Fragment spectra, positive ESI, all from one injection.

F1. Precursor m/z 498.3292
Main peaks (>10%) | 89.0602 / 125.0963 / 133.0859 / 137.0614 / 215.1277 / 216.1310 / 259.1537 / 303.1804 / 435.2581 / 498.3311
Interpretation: Ion formula probably C23H48NO10+. (p = 0.58). Retention time: 202 s.
Peak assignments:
- 89.0602 C4H9O2+
- 125.0963 C8H13O+
- 133.0859 C6H13O3+
- 215.1277 C11H19O4+
- 259.1537 C13H23O5+
- 435.2581 C21H39O9+
- 498.3311 C23H48NO10+ precursor

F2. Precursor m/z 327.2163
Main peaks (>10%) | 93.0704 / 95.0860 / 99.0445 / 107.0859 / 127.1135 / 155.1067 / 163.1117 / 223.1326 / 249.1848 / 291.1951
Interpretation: Ion C18H31O5+, likely [M+H]+ of C18H30O5; structure open. (p = 0.83). Retention time: 214 s.
Peak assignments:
- 93.0704 C7H9+
- 95.0860 C7H11+
- 99.0445 C5H7O2+
- 107.0859 C8H11+
- 155.1067 C9H15O2+
- 163.1117 C11H15O+
- 223.1326 C13H19O3+
- 249.1848 C16H25O2+
- 291.1951 C18H27O3+

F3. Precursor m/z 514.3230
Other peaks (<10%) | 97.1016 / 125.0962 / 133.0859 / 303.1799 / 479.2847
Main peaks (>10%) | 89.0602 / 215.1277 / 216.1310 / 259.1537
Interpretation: Ion C23H48NO11+, likely [M+NH4]+ of C23H44O11; structure open. (p = 0.80). Retention time: 204 s.
Peak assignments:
- 89.0602 C4H9O2+
- 97.1016 C7H13+
- 125.0962 C8H13O+
- 133.0859 C6H13O3+
- 215.1277 C11H19O4+
- 259.1537 C13H23O5+
- 479.2847 C23H43O10+

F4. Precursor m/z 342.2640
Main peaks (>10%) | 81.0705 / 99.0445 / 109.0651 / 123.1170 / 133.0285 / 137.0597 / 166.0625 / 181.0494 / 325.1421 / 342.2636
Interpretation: Ion formula probably C19H36NO4+. (p = 0.58). Retention time: 200 s.
Peak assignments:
- 81.0705 C6H9+
- 99.0445 C5H7O2+
- 109.0651 C7H9O+
- 123.1170 C9H15+
- 133.0285 C8H5O2+
- 137.0597 C8H9O2+
- 166.0625 C9H10O3+•
- 342.2636 C19H36NO4+ precursor

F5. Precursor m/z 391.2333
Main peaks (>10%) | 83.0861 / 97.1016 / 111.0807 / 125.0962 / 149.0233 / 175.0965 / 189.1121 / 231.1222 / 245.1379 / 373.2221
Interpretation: Ion formula probably C19H35O8+. Retention time: 216 s.
Peak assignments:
- 83.0861 C6H11+
- 97.1016 C7H13+
- 111.0807 C7H11O+
- 125.0962 C8H13O+
- 149.0233 C8H5O3+
- 175.0965 C8H15O4+
- 189.1121 C9H17O4+
- 231.1222 C11H19O5+
- 245.1379 C12H21O5+
- 373.2221 C19H33O7+

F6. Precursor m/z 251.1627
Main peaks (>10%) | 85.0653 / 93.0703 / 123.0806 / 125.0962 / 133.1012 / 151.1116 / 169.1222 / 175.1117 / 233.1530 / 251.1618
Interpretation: Neutral losses: H2O to 233.1530. Low-mass fragments fit 169.1222 C10H17O2+, 151.1116 C10H15O+, 133.1012 C10H13+, 125.0962 C8H13O+, 123.0806 C8H11O+, 93.0703 C7H9+, 85.0653 C5H9O+. Retention time: 216 s.

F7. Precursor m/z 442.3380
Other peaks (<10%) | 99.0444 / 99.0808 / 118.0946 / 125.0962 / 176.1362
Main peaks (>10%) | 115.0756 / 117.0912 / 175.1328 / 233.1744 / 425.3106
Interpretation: [M+NH4]+ of C21H44O8, probably PPG (7), CC(O)COC(C)COC(C)COC(C)COC(C)COC(C)COC(C)CO. Likely class: Organooxygen compounds. (p = 0.72). Retention time: 216 s.
Peak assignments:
- 99.0444 C5H7O2+
- 99.0808 C6H11O+
- 115.0756 C6H11O2+
- 117.0912 C6H13O2+
- 125.0962 C8H13O+
- 175.1328 C9H19O3+
- 233.1744 C12H25O4+
- 425.3106 C21H45O8+
Structure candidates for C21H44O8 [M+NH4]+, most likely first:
- 0.72 PPG (7), CC(O)COC(C)COC(C)COC(C)COC(C)COC(C)COC(C)CO
- 0.04 CC(O)COCC(C)OCC(C)OCC(C)OCC(C)OCC(C)OCC(C)O
- 0.24 other

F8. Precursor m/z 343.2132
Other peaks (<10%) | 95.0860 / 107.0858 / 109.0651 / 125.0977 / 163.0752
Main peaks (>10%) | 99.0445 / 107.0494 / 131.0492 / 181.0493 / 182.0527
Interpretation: Ion formula probably C18H31O6+. Another ion of the same compound would help confirm this. (p = 0.68). Retention time: 197 s.
Peak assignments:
- 95.0860 C7H11+
- 99.0445 C5H7O2+
- 107.0494 C7H7O+
- 107.0858 C8H11+
- 109.0651 C7H9O+
- 131.0492 C9H7O+
- 163.0752 C10H11O2+
- 181.0493 C9H9O4+

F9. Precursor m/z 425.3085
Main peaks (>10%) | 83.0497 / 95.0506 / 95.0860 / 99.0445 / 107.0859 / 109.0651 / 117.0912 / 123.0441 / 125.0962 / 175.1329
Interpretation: Likely PPG (7), CC(O)COC(C)COC(C)COC(C)COC(C)COC(C)COC(C)CO or a close isomer (C21H44O8, [M+H]+). Likely class: Organooxygen compounds. (p = 0.76). Retention time: 216 s.
Peak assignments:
- 83.0497 C5H7O+
- 95.0860 C7H11+
- 99.0445 C5H7O2+
- 107.0859 C8H11+
- 109.0651 C7H9O+
- 117.0912 C6H13O2+
- 123.0441 C7H7O2+
- 125.0962 C8H13O+
- 175.1329 C9H19O3+
Structure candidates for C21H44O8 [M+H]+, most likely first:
- 0.33 PPG (7), CC(O)COC(C)COC(C)COC(C)COC(C)COC(C)COC(C)CO
- 0.05 OCCCOCCCOCCCOCCCOCCCOCCCOCCCO
- 0.04 CC(O)COCC(C)OCC(C)OCC(C)OCC(C)OCC(C)OCC(C)O
- 0.58 other

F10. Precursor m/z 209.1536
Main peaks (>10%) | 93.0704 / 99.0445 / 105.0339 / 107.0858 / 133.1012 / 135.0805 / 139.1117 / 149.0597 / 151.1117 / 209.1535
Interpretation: Ion C13H21O2+, likely [M+H]+ of C13H20O2; structure open. (p = 0.86). Retention time: 199 s.
Peak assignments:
- 93.0704 C7H9+
- 99.0445 C5H7O2+
- 105.0339 C7H5O+
- 107.0858 C8H11+
- 133.1012 C10H13+
- 135.0805 C9H11O+
- 139.1117 C9H15O+
- 151.1117 C10H15O+
- 209.1535 C13H21O2+ precursor

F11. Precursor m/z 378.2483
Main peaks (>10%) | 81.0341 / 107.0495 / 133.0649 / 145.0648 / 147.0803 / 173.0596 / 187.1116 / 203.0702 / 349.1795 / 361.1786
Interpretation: Ion formula probably C18H36NO7+. Another ion of the same compound would help confirm this. (p = 0.56). Retention time: 197 s.
Peak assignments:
- 81.0341 C5H5O+
- 107.0495 C7H7O+
- 133.0649 C9H9O+
- 145.0648 C10H9O+
- 147.0803 C10H11O+
- 173.0596 C11H9O2+
- 187.1116 C13H15O+
- 203.0702 C12H11O3+

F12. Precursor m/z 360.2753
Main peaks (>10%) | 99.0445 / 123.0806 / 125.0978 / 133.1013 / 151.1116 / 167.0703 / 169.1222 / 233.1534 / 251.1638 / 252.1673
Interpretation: Low-mass fragments fit 169.1222 C10H17O2+, 151.1116 C10H15O+, 133.1013 C10H13+, 123.0806 C8H11O+, 99.0445 C5H7O2+. Ranked ion formulas (unconfirmed): C19H38NO5+ (score 0.10, explains 52%). Retention time: 213 s.

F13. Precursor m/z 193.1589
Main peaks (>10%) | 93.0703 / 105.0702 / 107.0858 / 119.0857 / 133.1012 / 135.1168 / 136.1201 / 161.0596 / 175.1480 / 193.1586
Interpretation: Ion C13H21O+, likely [M+H]+ of C13H20O; structure open. (p = 0.80). Retention time: 217 s.
Peak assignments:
- 93.0703 C7H9+
- 105.0702 C8H9+
- 107.0858 C8H11+
- 119.0857 C9H11+
- 133.1012 C10H13+
- 135.1168 C10H15+
- 175.1480 C13H19+
- 193.1586 C13H21O+ precursor
Structure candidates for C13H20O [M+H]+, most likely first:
- 0.07 Ionone, CC(=O)C=CC1C(C)=CCCC1(C)C
- 0.05 1-(3-methyl-6-prop-1-en-2-ylcyclohex-2-en-1-yl)propan-2-one, C=C(C)C1CCC(C)=CC1CC(C)=O
- 0.04 pseudoionone, CC(=O)C=CC=C(C)CCC=C(C)C
- 0.84 other

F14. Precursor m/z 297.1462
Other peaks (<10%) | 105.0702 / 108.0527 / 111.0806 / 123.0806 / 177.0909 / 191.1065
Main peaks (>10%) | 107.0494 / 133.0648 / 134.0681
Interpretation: Ranked ion formulas (unconfirmed): C12H26O6P+ (score 0.83, explains 86%); C17H22NaO3+ (score 0.14, explains 86%). Top candidate: [M+H]+ of C12H25O6P. If C12H26O6P+: main product ions: 191.1065 C12H15O2+, 177.0909 C11H13O2+, 133.0648 C9H9O+, 123.0806 C8H11O+, 111.0806 C7H11O+, 107.0494 C7H7O+, 105.0702 C8H9+. Retention time: 205 s.

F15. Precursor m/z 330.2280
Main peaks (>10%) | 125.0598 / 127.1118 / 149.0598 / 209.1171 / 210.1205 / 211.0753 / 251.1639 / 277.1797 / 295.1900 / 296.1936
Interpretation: Ion C17H32NO5+, likely [M+NH4]+ of C17H28O5; structure open. Some main peaks are unassigned, so the spectrum may be mixed. Retention time: 208 s.

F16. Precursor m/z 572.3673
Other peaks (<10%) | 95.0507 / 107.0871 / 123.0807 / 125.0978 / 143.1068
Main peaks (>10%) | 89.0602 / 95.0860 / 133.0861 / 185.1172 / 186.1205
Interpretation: Ion formula probably C28H56NNaO7P+. The call may need more than this one scan. (p = 0.73). Retention time: 207 s.
Peak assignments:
- 95.0860 C7H11+
- 123.0807 C8H11O+
- 143.1068 C8H15O2+
- 185.1172 C10H17O3+

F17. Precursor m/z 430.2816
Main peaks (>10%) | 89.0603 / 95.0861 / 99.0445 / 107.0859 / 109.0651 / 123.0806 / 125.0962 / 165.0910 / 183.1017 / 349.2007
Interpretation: Ion formula probably C22H40NO7+. A better scan would help confirm this. (p = 0.58). Retention time: 202 s.
Peak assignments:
- 89.0603 C4H9O2+
- 95.0861 C7H11+
- 99.0445 C5H7O2+
- 107.0859 C8H11+
- 109.0651 C7H9O+
- 123.0806 C8H11O+
- 125.0962 C8H13O+
- 165.0910 C10H13O2+
- 183.1017 C10H15O3+
- 349.2007 C20H29O5+

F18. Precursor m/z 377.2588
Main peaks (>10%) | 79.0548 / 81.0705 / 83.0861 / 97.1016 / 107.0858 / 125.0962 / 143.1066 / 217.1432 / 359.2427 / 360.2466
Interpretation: Low-mass fragments fit 143.1066 C8H15O2+, 125.0962 C8H13O+, 107.0858 C8H11+, 97.1016 C7H13+, 83.0861 C6H11+, 81.0705 C6H9+, 79.0548 C6H7+. Retention time: 217 s.

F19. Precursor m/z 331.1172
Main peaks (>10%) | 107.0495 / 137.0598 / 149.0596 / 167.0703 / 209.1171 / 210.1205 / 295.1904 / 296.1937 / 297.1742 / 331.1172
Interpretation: Ion formula probably C18H19O6+. A better scan would help confirm this. (p = 0.74). Retention time: 207 s.
Peak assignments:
- 107.0495 C7H7O+
- 137.0598 C8H9O2+
- 149.0596 C9H9O2+
- 167.0703 C9H11O3+
- 331.1172 C18H19O6+ precursor

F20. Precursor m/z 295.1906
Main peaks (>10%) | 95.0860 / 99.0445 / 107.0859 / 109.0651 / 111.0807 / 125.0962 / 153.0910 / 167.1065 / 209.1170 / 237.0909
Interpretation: Ion C17H27O4+, likely [M+H]+ of C17H26O4; structure open. (p = 0.89). Retention time: 194 s.
Peak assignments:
- 95.0860 C7H11+
- 99.0445 C5H7O2+
- 107.0859 C8H11+
- 109.0651 C7H9O+
- 111.0807 C7H11O+
- 125.0962 C8H13O+
- 153.0910 C9H13O2+
- 167.1065 C10H15O2+
- 209.1170 C12H17O3+

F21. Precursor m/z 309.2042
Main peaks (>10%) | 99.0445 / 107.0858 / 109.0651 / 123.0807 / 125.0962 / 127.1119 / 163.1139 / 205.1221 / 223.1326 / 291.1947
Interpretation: Neutral losses: H2O to 291.1947. Low-mass fragments fit 127.1119 C8H15O+, 125.0962 C8H13O+, 109.0651 C7H9O+, 107.0858 C8H11+, 99.0445 C5H7O2+. Retention time: 218 s.

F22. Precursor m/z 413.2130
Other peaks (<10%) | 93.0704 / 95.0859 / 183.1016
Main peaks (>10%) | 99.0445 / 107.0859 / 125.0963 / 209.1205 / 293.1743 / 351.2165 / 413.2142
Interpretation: Low-mass fragments fit 125.0963 C8H13O+, 107.0859 C8H11+, 99.0445 C5H7O2+, 95.0859 C7H11+, 93.0704 C7H9+. Retention time: 215 s.

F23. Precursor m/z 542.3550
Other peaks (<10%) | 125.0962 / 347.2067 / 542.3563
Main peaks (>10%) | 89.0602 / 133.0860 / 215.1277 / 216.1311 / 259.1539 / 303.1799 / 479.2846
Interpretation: Ion C25H52NO11+, likely [M+NH4]+ of C25H48O11; structure open. (p = 0.85). Retention time: 205 s.
Peak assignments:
- 89.0602 C4H9O2+
- 125.0962 C8H13O+
- 133.0860 C6H13O3+
- 215.1277 C11H19O4+
- 259.1539 C13H23O5+
- 479.2846 C23H43O10+
- 542.3563 C25H52NO11+ precursor

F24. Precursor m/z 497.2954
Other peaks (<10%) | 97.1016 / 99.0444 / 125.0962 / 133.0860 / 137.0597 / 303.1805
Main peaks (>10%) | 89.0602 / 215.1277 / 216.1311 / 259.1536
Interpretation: Ion C23H45O11+, likely [M+H]+ of C23H44O11; structure open. (p = 0.84). Retention time: 205 s.
Peak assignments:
- 89.0602 C4H9O2+
- 97.1016 C7H13+
- 99.0444 C5H7O2+
- 125.0962 C8H13O+
- 133.0860 C6H13O3+
- 137.0597 C8H9O2+
- 215.1277 C11H19O4+
- 259.1536 C13H23O5+
- 303.1805 C15H27O6+
Structure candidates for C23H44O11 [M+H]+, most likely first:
- 0.08 O=C(CCCCCCCC(=O)OCCOCCOCCOCCO)OCCOCCOCCO (in silico)
- 0.05 O=C(O)CCCCCCCC(=O)OCCOCCOCCOCCOCCOCCOCCO (in silico)
- 0.87 other

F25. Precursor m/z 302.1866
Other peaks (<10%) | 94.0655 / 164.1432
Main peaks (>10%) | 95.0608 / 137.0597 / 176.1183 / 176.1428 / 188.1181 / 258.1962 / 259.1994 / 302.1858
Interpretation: Neutral losses: CO2 to 258.1962. Ranked ion formulas (unconfirmed): C17H24N3O2+ (score 0.79, explains 83%). Top candidate: [M+H]+ of C17H23N3O2. If C17H24N3O2+: peaks explained: 258.1962 C16H24N3+, 188.1181 C11H14N3+, 176.1428 C12H18N+, 176.1183 C10H14N3+, 164.1432 C11H18N+, 137.0597 C8H9O2+, 95.0608 C5H7N2+, 94.0655 C6H8N+. Retention time: 196 s.

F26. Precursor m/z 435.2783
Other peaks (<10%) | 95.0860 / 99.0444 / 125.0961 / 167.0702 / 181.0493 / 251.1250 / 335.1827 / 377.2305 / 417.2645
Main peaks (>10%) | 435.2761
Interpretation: Low-mass fragments fit 125.0961 C8H13O+, 99.0444 C5H7O2+, 95.0860 C7H11+. Retention time: 219 s.

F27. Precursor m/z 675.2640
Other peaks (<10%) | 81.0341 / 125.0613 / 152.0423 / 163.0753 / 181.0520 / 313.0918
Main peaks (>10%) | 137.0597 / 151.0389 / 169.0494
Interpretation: [M+H]+ of C34H42O14; a weak lead is COc1cc(CC(CO)C(CO)Cc2ccc(OC3OC(COC(=O)c4ccc(O)c(OC)c4)C(O)C(O)C3O)c(OC)c2)ccc1O or something close to it. Likely class: Lignan glycosides. (p = 0.52). Retention time: 195 s.
Peak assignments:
- 81.0341 C5H5O+
- 137.0597 C8H9O2+
- 151.0389 C8H7O3+
- 163.0753 C10H11O2+
- 169.0494 C8H9O4+
- 313.0918 C14H17O8+
Structure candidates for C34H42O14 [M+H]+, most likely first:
- 0.41 COc1cc(CC(CO)C(CO)Cc2ccc(OC3OC(COC(=O)c4ccc(O)c(OC)c4)C(O)C(O)C3O)c(OC)c2)ccc1O
- 0.59 other

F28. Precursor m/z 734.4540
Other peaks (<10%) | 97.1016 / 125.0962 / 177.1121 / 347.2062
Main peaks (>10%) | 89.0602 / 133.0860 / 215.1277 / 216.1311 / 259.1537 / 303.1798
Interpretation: Ion C33H68NO16+, likely [M+NH4]+ of C33H64O16; structure open. (p = 0.85). Retention time: 215 s.
Peak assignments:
- 89.0602 C4H9O2+
- 97.1016 C7H13+
- 125.0962 C8H13O+
- 133.0860 C6H13O3+
- 177.1121 C8H17O4+
- 215.1277 C11H19O4+
- 259.1537 C13H23O5+
- 303.1798 C15H27O6+
- 347.2062 C17H31O7+

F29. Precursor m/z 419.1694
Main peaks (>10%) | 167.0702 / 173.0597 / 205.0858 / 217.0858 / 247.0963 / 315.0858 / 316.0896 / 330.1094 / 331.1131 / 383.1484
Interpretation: Likely syringaresinol, COc1cc(C2OCC3C(c4cc(OC)c(O)c(OC)c4)OCC23)cc(OC)c1O or a close isomer (C22H26O8, [M+H]+). (p = 0.80). Retention time: 198 s.
Peak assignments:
- 167.0702 C9H11O3+
- 173.0597 C11H9O2+
- 205.0858 C12H13O3+
- 217.0858 C13H13O3+
- 247.0963 C14H15O4+
- 315.0858 C17H15O6+
- 330.1094 C18H18O6+•
- 383.1484 C22H23O6+
Structure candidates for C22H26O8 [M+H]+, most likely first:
- 0.33 syringaresinol, COc1cc(C2OCC3C(c4cc(OC)c(O)c(OC)c4)OCC23)cc(OC)c1O
- 0.67 other

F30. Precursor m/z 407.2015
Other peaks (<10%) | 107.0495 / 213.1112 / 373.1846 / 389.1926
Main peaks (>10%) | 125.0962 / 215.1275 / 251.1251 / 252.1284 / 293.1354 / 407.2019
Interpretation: Low-mass fragments fit 125.0962 C8H13O+, 107.0495 C7H7O+. Retention time: 199 s.

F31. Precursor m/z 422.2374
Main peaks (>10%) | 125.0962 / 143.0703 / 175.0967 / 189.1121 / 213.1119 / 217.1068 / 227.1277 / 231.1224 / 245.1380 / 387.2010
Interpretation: Ion formula probably C19H36NO9+. Retention time: 213 s.
Peak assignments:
- 125.0962 C8H13O+
- 143.0703 C7H11O3+
- 175.0967 C8H15O4+
- 189.1121 C9H17O4+
- 213.1119 C11H17O4+
- 217.1068 C10H17O5+
- 227.1277 C12H19O4+
- 231.1224 C11H19O5+
- 245.1380 C12H21O5+
- 387.2010 C19H31O8+

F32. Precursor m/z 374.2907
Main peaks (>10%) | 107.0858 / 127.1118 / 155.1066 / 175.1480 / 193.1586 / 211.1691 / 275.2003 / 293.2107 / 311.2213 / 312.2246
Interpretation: Ion C20H40NO5+, likely [M+NH4]+ of C20H36O5; structure open. A better scan would help confirm this. (p = 0.75). Retention time: 205 s.
Peak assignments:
- 107.0858 C8H11+
- 127.1118 C8H15O+
- 155.1066 C9H15O2+
- 175.1480 C13H19+
- 193.1586 C13H21O+
- 211.1691 C13H23O2+
- 275.2003 C18H27O2+
- 293.2107 C18H29O3+
- 311.2213 C18H31O4+

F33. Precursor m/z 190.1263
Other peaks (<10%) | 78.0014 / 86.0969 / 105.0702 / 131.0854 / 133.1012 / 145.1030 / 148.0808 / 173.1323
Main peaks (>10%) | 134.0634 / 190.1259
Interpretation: Ion formula probably C9H20NOS+. (p = 0.78). Retention time: 211 s.
Peak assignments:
- 78.0014 CH4NOS+
- 86.0969 C5H12N+
- 134.0634 C5H12NOS+
- 190.1259 C9H20NOS+ precursor

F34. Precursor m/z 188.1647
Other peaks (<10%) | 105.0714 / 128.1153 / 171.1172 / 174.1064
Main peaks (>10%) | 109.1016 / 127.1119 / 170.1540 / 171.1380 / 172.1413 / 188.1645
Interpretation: Ion C10H22NO2+, likely [M+H]+ of C10H21NO2; structure open. Likely class: Organonitrogen compounds. (p = 0.76). Retention time: 201 s.
Peak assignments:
- 109.1016 C8H13+
- 127.1119 C8H15O+
- 170.1540 C10H20NO+
- 171.1380 C10H19O2+
- 188.1645 C10H22NO2+ precursor
Structure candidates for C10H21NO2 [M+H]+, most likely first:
- 0.35 NAE 8:0, CCCCCCCC(=O)NCCO
- 0.04 2-aminoethyl octanoate, CCCCCCCC(=O)OCCN (in silico)
- 0.61 other

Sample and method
Species: Homo sapiens
Mass spectrometer: Q Exactive
Preparation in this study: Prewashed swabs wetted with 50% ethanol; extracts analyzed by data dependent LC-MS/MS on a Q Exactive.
Material: skin and surface swab
Extract: 50% ethanol swab
Study: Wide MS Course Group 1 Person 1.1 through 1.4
